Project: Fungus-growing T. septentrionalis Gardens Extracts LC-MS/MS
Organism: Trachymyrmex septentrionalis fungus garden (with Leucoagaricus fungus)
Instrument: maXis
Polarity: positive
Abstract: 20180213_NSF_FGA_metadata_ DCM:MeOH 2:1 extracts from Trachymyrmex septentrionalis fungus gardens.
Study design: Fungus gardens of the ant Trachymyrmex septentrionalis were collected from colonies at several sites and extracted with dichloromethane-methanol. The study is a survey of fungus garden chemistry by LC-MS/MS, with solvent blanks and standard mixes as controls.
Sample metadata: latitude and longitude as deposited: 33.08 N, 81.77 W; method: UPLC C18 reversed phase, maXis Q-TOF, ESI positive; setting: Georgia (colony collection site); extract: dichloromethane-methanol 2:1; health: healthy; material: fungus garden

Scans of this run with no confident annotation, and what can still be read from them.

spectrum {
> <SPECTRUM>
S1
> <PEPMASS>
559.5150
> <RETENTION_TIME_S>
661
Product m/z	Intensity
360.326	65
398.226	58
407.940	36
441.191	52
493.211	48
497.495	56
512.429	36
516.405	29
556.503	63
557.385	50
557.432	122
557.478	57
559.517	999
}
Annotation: Ion formula probably C34H68N2NaO2+. Another ion of the same compound would help confirm this.

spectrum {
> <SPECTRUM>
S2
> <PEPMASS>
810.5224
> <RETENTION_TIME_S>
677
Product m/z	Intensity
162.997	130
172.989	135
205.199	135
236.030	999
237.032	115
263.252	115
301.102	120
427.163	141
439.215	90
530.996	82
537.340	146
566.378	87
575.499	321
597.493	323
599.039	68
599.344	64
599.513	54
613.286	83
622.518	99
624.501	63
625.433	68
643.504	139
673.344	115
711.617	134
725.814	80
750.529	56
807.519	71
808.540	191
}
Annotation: Likely formula C42H78NO10P ([M+Na]+, ion C42H78NNaO10P+). Class: Glycerophospholipids. This scan alone may not settle the call. Confidence 0.84.

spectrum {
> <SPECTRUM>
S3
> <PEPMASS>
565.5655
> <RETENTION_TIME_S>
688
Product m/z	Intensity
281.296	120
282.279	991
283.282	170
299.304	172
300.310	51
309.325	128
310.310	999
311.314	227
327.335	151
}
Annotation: [M+H]+ of C36H72N2O2; probably N-[2-(hexadecanoylamino)ethyl]octadecanamide, CCCCCCCCCCCCCCCCCC(=O)NCCNC(=O)CCCCCCCCCCCCCCC or a near isomer. Class: Fatty Acyls. Confidence 0.73.
Peaks:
281.296 = C18H37N2+
282.279 = C18H36NO+
299.304 = C18H39N2O+
309.325 = C20H41N2+
310.310 = C20H40NO+
327.335 = C20H43N2O+
Ranked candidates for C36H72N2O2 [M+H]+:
N-[2-(hexadecanoylamino)ethyl]octadecanamide, CCCCCCCCCCCCCCCCCC(=O)NCCNC(=O)CCCCCCCCCCCCCCC 73%
something else 27%
